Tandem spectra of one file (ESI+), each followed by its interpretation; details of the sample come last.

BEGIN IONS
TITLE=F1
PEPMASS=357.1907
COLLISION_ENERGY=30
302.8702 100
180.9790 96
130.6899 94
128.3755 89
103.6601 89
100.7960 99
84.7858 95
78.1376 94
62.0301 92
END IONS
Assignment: Best ion formula, uncertain: C18H29O7+. This ion alone may not settle the call. Some main peaks are unassigned, so the spectrum may be mixed. The spectrum may be mixed. RT 29.7 min.

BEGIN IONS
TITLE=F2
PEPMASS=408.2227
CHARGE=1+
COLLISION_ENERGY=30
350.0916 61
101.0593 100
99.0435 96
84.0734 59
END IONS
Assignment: Best ion formula, uncertain: C18H34NO9+. The spectrum may be mixed. RT 28.5 min.
Peaks:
m/z 101.0593 C5H9O2+
m/z 99.0435 C5H7O2+

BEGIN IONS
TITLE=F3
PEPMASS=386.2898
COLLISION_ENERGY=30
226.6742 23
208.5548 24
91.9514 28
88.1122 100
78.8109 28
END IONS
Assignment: Ion formula C21H40NO5+; adduct and structure open. This scan alone may not settle the call. Some main peaks are unassigned, so the spectrum may be mixed. The spectrum may be mixed. RT 29.2 min.

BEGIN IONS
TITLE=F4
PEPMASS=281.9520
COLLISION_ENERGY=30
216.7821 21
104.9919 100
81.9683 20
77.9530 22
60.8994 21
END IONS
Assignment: Likely inorganic or metal-containing ion. The spectrum may be mixed. RT 28.6 min.

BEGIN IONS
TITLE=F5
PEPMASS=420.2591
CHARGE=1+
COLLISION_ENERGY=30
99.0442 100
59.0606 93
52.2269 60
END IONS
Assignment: Ion formula C20H38NO8+; adduct and structure open. This scan alone may not settle the call. Some main peaks are unassigned, so the spectrum may be mixed. RT 30.0 min.

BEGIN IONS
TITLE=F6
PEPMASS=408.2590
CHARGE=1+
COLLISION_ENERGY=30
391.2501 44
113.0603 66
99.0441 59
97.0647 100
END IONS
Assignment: Best ion formula, uncertain: C19H38NO8+. RT 28.4 min.
Peaks:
m/z 113.0603 C6H9O2+
m/z 99.0441 C5H7O2+
m/z 97.0647 C6H9O+

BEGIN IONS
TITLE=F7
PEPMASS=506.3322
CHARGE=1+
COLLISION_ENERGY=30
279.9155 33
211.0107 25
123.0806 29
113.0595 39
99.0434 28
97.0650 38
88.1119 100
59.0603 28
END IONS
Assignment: Formula candidates: C25H48NO9+, score 0.90. If C25H48NO9+: fragments: 123.0806 C8H11O+, 113.0595 C6H9O2+, 99.0434 C5H7O2+, 97.0650 C6H9O+. The spectrum may be mixed. RT 29.1 min.

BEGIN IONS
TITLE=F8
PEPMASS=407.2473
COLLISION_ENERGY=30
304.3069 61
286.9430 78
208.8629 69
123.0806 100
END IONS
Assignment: Best ion formula, uncertain: C19H36NO8+. The selected precursor is its M+1 isotope peak. RT 28.4 min.

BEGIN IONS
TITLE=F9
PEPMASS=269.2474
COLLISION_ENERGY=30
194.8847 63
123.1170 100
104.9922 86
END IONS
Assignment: Best ion formula, uncertain: C17H33O2+. The spectrum may be mixed. RT 29.9 min.

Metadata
Organism: Caenorhabditis elegans
Instrument: Thermo Orbitrap ID-X Tribrid
Method: positive mode lipidomics, C18
Time: day 1 adult
Genotype: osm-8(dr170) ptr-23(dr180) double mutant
Material: whole worms (day 1 adults)
Medium: NGM plates with OP50, 51 mM NaCl
Run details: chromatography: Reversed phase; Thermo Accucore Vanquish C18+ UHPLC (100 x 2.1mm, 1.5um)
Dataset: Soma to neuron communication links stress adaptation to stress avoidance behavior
